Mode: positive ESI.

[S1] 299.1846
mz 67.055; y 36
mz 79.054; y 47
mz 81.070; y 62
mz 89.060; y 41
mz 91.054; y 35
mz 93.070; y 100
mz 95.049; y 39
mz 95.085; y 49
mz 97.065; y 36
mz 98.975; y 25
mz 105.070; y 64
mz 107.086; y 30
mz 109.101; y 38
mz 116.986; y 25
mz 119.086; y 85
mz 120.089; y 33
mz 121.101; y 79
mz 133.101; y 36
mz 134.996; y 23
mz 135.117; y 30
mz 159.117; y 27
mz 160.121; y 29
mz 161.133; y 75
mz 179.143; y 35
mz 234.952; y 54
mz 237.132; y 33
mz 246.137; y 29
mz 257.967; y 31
Best ion formula, uncertain: C16H27O5+. Eluted at 4.8 min.
Peaks: 67.055 = C5H7+; 79.054 = C6H7+; 81.070 = C6H9+; 89.060 = C4H9O2+; 91.054 = C7H7+; 93.070 = C7H9+; 95.049 = C6H7O+; 95.085 = C7H11+; 97.065 = C6H9O+; 105.070 = C8H9+; 107.086 = C8H11+; 109.101 = C8H13+; 119.086 = C9H11+; 121.101 = C9H13+; 135.117 = C10H15+; 159.117 = C12H15+; 161.133 = C12H17+; 179.143 = C12H19O+

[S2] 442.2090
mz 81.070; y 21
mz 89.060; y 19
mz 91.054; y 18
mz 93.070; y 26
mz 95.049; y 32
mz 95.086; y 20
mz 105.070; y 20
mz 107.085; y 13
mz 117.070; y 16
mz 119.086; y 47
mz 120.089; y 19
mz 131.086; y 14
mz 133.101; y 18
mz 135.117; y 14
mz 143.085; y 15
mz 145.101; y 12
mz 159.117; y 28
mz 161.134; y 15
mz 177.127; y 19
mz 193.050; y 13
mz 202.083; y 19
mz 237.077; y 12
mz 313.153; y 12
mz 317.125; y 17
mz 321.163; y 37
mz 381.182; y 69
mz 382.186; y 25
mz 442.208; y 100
Best ion formula, uncertain: C25H29N3NaO3+. This scan alone may not settle the call. Eluted at 4.8 min.
Peaks: 81.070 = C6H9+; 91.054 = C7H7+; 93.070 = C7H9+; 95.049 = C6H7O+; 95.086 = C7H11+; 105.070 = C8H9+; 107.085 = C8H11+; 117.070 = C9H9+; 119.086 = C9H11+; 131.086 = C10H11+; 135.117 = C10H15+; 143.085 = C11H11+; 145.101 = C11H13+; 159.117 = C12H15+; 177.127 = C12H17O+; 193.050 = C11H8NNaO+•; 202.083 = C10H13NNaO2+; 237.077 = C13H12NNaO2+•; 313.153 = C16H22N2NaO3+; 317.125 = C18H18N2NaO2+; 442.208 = C25H29N3NaO3+ precursor

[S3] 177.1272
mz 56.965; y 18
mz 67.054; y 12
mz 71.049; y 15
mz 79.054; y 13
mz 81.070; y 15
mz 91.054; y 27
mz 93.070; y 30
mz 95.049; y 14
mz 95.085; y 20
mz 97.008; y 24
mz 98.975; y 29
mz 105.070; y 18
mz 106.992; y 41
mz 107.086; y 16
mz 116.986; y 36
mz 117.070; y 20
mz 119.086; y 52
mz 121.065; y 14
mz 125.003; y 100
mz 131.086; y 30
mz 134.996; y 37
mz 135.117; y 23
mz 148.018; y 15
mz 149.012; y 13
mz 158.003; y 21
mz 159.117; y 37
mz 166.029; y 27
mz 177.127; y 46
Composition C12H17O+; not identified further. Eluted at 4.8 min.
Peaks: 67.054 = C5H7+; 71.049 = C4H7O+; 79.054 = C6H7+; 81.070 = C6H9+; 91.054 = C7H7+; 93.070 = C7H9+; 95.049 = C6H7O+; 95.085 = C7H11+; 105.070 = C8H9+; 107.086 = C8H11+; 117.070 = C9H9+; 119.086 = C9H11+; 121.065 = C8H9O+; 131.086 = C10H11+; 135.117 = C10H15+; 159.117 = C12H15+; 177.127 = C12H17O+ precursor

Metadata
Source: Homo sapiens
MS platform: Q Exactive
Study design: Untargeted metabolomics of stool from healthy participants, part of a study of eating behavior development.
Material: stool
Clinical group: healthy
Extract: ethanol-water (9:1)
Method: C18 RP-UHPLC, Q Exactive, positive mode
Project: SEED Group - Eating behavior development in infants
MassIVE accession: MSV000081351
